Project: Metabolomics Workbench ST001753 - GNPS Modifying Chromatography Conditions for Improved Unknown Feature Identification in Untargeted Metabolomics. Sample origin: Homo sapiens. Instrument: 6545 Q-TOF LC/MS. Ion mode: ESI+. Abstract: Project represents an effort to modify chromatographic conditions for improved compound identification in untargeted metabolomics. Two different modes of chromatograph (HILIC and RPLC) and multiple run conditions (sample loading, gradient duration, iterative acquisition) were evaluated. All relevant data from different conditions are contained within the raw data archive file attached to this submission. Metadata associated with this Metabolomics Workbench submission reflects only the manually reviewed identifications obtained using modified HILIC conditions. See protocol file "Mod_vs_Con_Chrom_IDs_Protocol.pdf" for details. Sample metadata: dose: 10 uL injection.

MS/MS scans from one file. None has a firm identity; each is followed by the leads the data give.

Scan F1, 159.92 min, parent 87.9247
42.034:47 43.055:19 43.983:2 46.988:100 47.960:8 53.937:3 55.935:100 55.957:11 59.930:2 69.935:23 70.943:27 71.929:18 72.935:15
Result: Likely inorganic or metal-containing ion. (p = 0.80)

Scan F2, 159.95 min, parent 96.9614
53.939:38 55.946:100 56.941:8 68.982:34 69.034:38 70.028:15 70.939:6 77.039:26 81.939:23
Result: Likely inorganic or metal-containing ion. (p = 0.80)

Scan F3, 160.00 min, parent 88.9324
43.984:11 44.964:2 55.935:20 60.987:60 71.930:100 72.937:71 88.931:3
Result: Likely inorganic or metal-containing ion. (p = 0.80)
